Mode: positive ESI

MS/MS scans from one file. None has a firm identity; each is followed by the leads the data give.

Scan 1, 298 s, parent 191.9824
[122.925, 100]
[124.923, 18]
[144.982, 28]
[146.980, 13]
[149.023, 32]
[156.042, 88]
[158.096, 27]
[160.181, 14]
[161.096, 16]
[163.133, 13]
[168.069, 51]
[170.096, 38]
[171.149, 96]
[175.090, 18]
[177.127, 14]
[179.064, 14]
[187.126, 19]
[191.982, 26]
No formula scored well. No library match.

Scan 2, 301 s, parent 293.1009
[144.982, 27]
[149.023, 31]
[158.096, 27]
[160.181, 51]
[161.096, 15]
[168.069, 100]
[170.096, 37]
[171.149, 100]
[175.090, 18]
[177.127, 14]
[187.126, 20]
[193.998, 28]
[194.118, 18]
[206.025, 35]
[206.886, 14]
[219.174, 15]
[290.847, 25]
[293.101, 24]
By mass alone: 170.096 C12H12N+, 161.096 C11H13O+, 158.096 C11H12N+, 149.023 C8H5O3+. No formula scored well. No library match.

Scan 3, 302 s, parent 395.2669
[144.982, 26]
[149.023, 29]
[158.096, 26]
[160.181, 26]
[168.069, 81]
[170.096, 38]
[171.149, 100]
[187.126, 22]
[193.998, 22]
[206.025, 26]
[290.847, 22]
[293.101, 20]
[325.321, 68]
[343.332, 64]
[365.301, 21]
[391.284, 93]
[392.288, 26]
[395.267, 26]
By mass alone: 171.149 C9H19N2O+, 170.096 C12H12N+, 160.181 C8H22N3+, 158.096 C11H12N+, 149.023 C8H5O3+. No formula scored well. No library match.
